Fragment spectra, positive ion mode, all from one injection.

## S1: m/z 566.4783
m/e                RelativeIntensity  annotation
59.0612            100
521.4186           60                 C32H57O5+ (C2H7N lost)
104.1076           32                 C5H14NO+
88.1125            28                 C5H14N+
184.0735           21
566.4796           18                 C34H64NO5+ (precursor)
503.4104           18                 C32H55O4+ (C2H9NO lost)
522.4248           11
95.0861            9                  C7H11+
101.0599           8                  C5H9O2+
Best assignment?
Best ion formula, uncertain: C34H64NO5+. This spectrum alone may not be enough to confirm it. RT 3.7 min.

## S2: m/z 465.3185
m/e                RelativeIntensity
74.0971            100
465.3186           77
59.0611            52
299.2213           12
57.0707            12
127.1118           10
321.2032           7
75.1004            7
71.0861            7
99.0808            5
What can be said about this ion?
Best ion formula, uncertain: C25H46NaO6+. Much of the strong signal is not assigned to this ion. RT 3.8 min.

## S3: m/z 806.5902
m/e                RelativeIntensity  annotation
184.0733           100
86.0970            17                 C5H12N+
125.0000           10                 C2H6O4P+
756.5529           6                  C42H79NO8P+ (CH6O2 lost)
774.5634           5                  C42H81NO9P+ (CH4O lost)
185.0767           4
788.5779           3
60.0816            3
806.5972           3                  C43H85NO10P+ (precursor)
757.5593           2
Identity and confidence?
A weak lead: PC 35:1;O2, C43H84NO10P, [M+H]+. RT 3.7 min.

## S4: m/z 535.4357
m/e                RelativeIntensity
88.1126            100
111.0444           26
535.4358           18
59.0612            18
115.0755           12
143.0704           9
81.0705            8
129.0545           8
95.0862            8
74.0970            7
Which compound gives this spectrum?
Fragments with one fitting formula: 95.0862 C7H11+, 88.1126 C5H14N+, 81.0705 C6H9+, 74.0970 C4H12N+, 59.0612 C2H7N2+. RT 3.7 min.

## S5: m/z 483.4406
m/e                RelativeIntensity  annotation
71.0861            100                C5H11+
85.0290            90                 C4H5O2+
57.0707            89                 C4H9+
85.1017            62                 C6H13+
129.0548           58                 C6H9O3+
101.0602           49                 C5H9O2+
111.0441           41                 C6H7O2+
59.0611            38
117.0551           37                 C5H9O3+
147.0651           31                 C6H11O4+
Best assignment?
Best ion formula, uncertain: C30H59O4+. RT 4.0 min.
Structure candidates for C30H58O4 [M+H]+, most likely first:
  0.11 bis(10-methylundecyl) hexanedioate, CC(C)CCCCCCCCCOC(=O)CCCCC(=O)OCCCCCCCCCC(C)C
  0.04 didodecyl hexanedioate, CCCCCCCCCCCCOC(=O)CCCCC(=O)OCCCCCCCCCCCC
  0.85 something else

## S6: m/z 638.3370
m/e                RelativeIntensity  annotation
621.3097           100                C33H51O7P2+ (NH3 lost)
223.0515           73
509.1852           47                 C25H35O7P2+ (C8H19N lost)
622.3124           30
279.1140           30
453.1221           27                 C21H27O7P2+ (C12H27N lost)
565.2481           24                 C29H43O7P2+ (C4H11N lost)
57.0707            22                 C4H9+
271.2053           15                 C19H27O+
335.1765           13
Best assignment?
Best ion formula, uncertain: C33H54NO7P2+. RT 3.7 min.
Structure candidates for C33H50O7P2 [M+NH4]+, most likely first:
  0.45 CC(C)(C)c1ccc(OP2OCC3(CO2)COP(=O)(Oc2ccc(C(C)(C)C)cc2C(C)(C)C)OC3)c(C(C)(C)C)c1
  0.55 something else

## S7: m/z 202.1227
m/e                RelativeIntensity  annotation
202.1225           100                C13H16NO+ (precursor)
174.0912           41                 C11H12NO+ (C2H4 lost)
175.0947           3
102.0918           2
173.0832           1
145.0888           1
Annotation?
[M+H]+ of C13H15NO; best candidate, uncertain: 6-ethoxy-2,4-dimethylquinoline, CCOc1ccc2nc(C)cc(C)c2c1. RT 3.9 min.
Structure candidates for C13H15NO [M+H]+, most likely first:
  0.66 6-ethoxy-2,4-dimethylquinoline, CCOc1ccc2nc(C)cc(C)c2c1
  0.34 something else

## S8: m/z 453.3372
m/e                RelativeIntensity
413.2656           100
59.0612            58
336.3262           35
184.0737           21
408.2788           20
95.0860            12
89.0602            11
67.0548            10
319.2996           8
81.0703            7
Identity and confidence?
Fragments with one fitting formula: 95.0860 C7H11+, 89.0602 C4H9O2+, 81.0703 C6H9+, 67.0548 C5H7+, 59.0612 C2H7N2+. RT 3.8 min.

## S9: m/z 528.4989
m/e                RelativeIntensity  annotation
71.0862            100                C5H11+
57.0707            77                 C4H9+
85.1017            60                 C6H13+
59.0612            54
311.2575           50
129.0547           48                 C6H9O3+
101.0601           43                 C5H9O2+
111.0444           41                 C6H7O2+
147.0652           36                 C6H11O4+
511.4744           20                 C32H63O4+ (NH3 lost)
Annotation?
Likely formula C32H62O4 ([M+NH4]+, ion C32H66NO4+). Class: Fatty Acyls. RT 4.2 min.
Structure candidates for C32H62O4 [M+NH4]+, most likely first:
  0.16 bis(11-methyldodecyl) hexanedioate, CC(C)CCCCCCCCCCOC(=O)CCCCC(=O)OCCCCCCCCCCC(C)C
  0.12 ditridecyl hexanedioate, CCCCCCCCCCCCCOC(=O)CCCCC(=O)OCCCCCCCCCCCCC
  0.72 something else

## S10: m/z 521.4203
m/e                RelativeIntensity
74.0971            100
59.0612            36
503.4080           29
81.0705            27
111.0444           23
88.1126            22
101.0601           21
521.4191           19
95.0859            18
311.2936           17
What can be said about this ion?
Fragments with one fitting formula: 95.0859 C7H11+, 88.1126 C5H14N+, 81.0705 C6H9+, 74.0971 C4H12N+, 59.0612 C2H7N2+. RT 3.7 min.

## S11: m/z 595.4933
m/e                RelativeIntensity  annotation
59.0612            100
95.0859            39                 C7H11+
81.0704            38                 C6H9+
69.0705            32                 C5H9+
577.4850           32                 C36H65O5+ (H2O lost)
559.4722           26                 C36H63O4+ (2 H2O lost)
83.0861            22                 C6H11+
97.1017            20                 C7H13+
121.1016           20                 C9H13+
67.0549            20                 C5H7+
What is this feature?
Best ion formula, uncertain: C36H67O6+. RT 3.9 min.

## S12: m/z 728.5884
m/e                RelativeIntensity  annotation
89.0603            100
59.0612            71
728.5891           47                 C38H82NO11+ (precursor)
133.0862           41
71.0862            32                 C5H11+
57.0706            27                 C4H9+
85.1019            22                 C6H13+
91.9293            13
177.1126           9
73.0655            8                  C4H9O+
Which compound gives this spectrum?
Tentatively CCCCCCCCCCCCCCCCCCOCCOCCOCCOCCOCCOCCOCCOCCOCCOCCO or a related isomer (C38H78O11, [M+NH4]+). RT 4.0 min.
Structure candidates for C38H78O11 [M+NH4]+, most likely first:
  0.66 CCCCCCCCCCCCCCCCCCOCCOCCOCCOCCOCCOCCOCCOCCOCCOCCO
  0.34 something else

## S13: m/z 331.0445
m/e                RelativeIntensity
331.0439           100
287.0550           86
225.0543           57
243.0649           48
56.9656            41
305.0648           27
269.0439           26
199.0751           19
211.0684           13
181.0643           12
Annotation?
Precursor loses CO2 to 287.0550. RT 3.8 min.

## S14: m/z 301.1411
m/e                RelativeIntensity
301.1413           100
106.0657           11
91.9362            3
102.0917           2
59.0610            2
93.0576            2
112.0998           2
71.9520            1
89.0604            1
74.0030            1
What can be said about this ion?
Fragments with one fitting formula: 106.0657 C7H8N+, 89.0604 C4H9O2+, 59.0610 C2H7N2+. RT 4.0 min.

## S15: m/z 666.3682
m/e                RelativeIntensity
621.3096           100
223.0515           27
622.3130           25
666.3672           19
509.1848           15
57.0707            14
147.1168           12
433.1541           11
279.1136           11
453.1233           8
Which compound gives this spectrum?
Fragments with one fitting formula: 147.1168 C11H15+, 57.0707 C4H9+. RT 3.7 min.

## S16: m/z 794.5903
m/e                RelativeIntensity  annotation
184.0733           100
794.5909           17                 C42H85NO10P+ (precursor)
86.0970            16                 C5H12N+
124.9999           8                  C2H6O4P+
60.0816            3
59.0610            3
185.0775           3
104.1074           2
What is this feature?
A weak lead: PC O-34:1;O3, C42H84NO10P, [M+H]+. RT 4.1 min.

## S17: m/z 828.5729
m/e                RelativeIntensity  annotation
184.0732           100
86.0969            28                 C5H12N+
828.5679           20                 C43H84NNaO10P+ (precursor)
645.5047           13
125.0000           11
60.0816            5                  C3H10N+
769.4969           5                  C40H75NaO10P+ (C3H9N lost)
185.0771           5
646.5060           3
59.0612            3
Annotation?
Best ion formula, uncertain: C43H84NNaO10P+. Class: Glycerophospholipids. Another ion of the same compound would help confirm this. RT 3.8 min.

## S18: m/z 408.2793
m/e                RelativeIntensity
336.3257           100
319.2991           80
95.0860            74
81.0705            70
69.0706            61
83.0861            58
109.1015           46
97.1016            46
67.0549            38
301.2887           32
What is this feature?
Fragments with one fitting formula: 109.1015 C8H13+, 97.1016 C7H13+, 95.0860 C7H11+, 83.0861 C6H11+, 81.0705 C6H9+, 69.0706 C5H9+, 67.0549 C5H7+. RT 3.8 min.

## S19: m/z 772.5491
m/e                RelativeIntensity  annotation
184.0733           100
86.0970            18                 C5H12N+
89.0603            16
125.0000           10                 C2H6O4P+
133.0861           5
60.0816            4
104.1075           4
185.0771           3
755.5845           3
71.0863            3
What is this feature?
Likely the lipid PC 34:3;O (C42H78NO9P, [M+H]+). RT 3.9 min.

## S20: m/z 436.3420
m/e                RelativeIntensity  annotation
149.0233           100                C8H5O3+
71.0862            18                 C5H11+
167.0338           15                 C8H7O4+
310.3103           10                 C20H40NO+ (C6H6O3 lost)
57.0707            9                  C4H9+
228.2316           8                  C14H30NO+
311.3136           5
279.1584           5                  C16H23O4+ (C10H23N lost)
150.0265           4
113.1328           3
Annotation?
Likely formula C26H42O4 ([M+NH4]+, ion C26H46NO4+). Class: Benzene and substituted derivatives. RT 4.1 min.
Structure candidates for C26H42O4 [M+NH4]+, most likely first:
  0.11 Dinonyl phthalate, CCCCCCCCCOC(=O)c1ccccc1C(=O)OCCCCCCCCC
  0.05 Octyl decyl phthalate, CCCCCCCCCCOC(=O)c1ccccc1C(=O)OCCCCCCCC
  0.04 1-O-heptyl 2-O-undecyl benzene-1,2-dicarboxylate, CCCCCCCCCCCOC(=O)c1ccccc1C(=O)OCCCCCCC
  0.03 bis(2-ethylheptyl) benzene-1,2-dicarboxylate, CCCCCC(CC)COC(=O)c1ccccc1C(=O)OCC(CC)CCCCC
  0.77 something else

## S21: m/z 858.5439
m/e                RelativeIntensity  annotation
184.0732           100
86.0970            21                 C5H12N+
125.0000           10
185.0770           4
60.0815            4                  C3H10N+
637.4750           2
Best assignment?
Best ion formula, uncertain: C43H82NNaO12P+. Another ion of the same compound would help confirm this. RT 3.8 min.

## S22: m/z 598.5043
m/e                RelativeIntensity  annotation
535.4347           100                C33H59O5+ (C2H9NO lost)
88.1126            79
59.0612            58
536.4386           25
517.4235           24                 C33H57O4+ (C2H11NO2 lost)
393.3000           22
143.0704           22                 C7H11O3+
111.0443           20                 C6H7O2+
73.0290            16                 C3H5O2+
81.0704            16                 C6H9+
Which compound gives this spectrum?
Best ion formula, uncertain: C35H68NO6+. RT 3.7 min.

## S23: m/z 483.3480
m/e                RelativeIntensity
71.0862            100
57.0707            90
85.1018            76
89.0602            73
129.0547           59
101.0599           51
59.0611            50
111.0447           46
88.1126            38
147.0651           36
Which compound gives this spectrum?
Fragments with one fitting formula: 111.0447 C6H7O2+, 89.0602 C4H9O2+, 88.1126 C5H14N+, 85.1018 C6H13+, 71.0862 C5H11+, 59.0611 C2H7N2+, 57.0707 C4H9+. RT 3.7 min.

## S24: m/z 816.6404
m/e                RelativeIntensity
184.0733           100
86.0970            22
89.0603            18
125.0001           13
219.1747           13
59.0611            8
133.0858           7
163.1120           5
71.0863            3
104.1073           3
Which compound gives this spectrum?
Fragments with one fitting formula: 89.0603 C4H9O2+, 86.0970 C5H12N+, 59.0611 C2H7N2+. RT 3.9 min.

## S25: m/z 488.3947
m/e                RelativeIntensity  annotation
426.3729           100
327.2526           68                 C19H35O4+ (C8H19NO2 lost)
57.0707            42                 C4H9+
127.1117           33                 C8H15O+
384.3619           19
74.0972            17
367.3354           17
109.1014           17                 C8H13+
59.0612            16
159.1165           15                 C12H15+
Identity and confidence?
Best ion formula, uncertain: C27H54NO6+. RT 3.7 min.

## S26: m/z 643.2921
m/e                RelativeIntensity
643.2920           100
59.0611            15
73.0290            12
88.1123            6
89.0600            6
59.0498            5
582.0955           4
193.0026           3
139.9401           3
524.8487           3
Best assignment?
Best ion formula, uncertain: C33H50NaO7P2+. Another ion of the same compound would help confirm this. RT 3.8 min.

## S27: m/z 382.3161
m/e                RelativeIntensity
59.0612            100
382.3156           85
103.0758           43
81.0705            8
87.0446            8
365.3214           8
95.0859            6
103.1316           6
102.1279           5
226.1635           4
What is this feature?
Fragments with one fitting formula: 95.0859 C7H11+, 87.0446 C4H7O2+, 81.0705 C6H9+, 59.0612 C2H7N2+. Candidate ion formulas, none certain: C20H40N5O2+, score 0.24. RT 4.1 min.

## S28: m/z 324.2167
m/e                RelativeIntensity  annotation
149.0233           100                C8H5O3+ (C10H25NO lost)
205.0857           15
176.0551           6
150.0266           5
159.0529           5
279.1591           4
114.0552           3
What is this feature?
Tentatively 2-O-(3-methylbutyl) 1-O-pentyl benzene-1,2-dicarboxylate, CCCCCOC(=O)c1ccccc1C(=O)OCCC(C)C or a related isomer (C18H26O4, [M+NH4]+). Class: Benzene and substituted derivatives. RT 3.8 min.

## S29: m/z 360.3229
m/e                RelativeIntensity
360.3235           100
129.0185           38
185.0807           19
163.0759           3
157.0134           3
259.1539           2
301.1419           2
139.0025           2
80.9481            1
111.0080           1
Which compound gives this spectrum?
The ion is C22H43NNaO+. Another ion of the same compound would help confirm this. RT 4.3 min.

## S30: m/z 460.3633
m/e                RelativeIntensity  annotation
299.2213           100                C17H31O4+ (C8H19NO2 lost)
57.0707            45                 C4H9+
327.2526           42                 C19H35O4+ (C6H15NO2 lost)
127.1118           38                 C8H15O+
71.0862            29                 C5H11+
99.0808            25                 C6H11O+
119.0857           20                 C9H11+
300.2248           14
59.0611            12
109.1014           10                 C8H13+
What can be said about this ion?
Best ion formula, uncertain: C25H50NO6+. RT 3.7 min.

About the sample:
Sample origin: Homo sapiens
Sample: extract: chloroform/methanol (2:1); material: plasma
Data set: Metabolic detection of malignant brain gliomas through lipidomic analysis
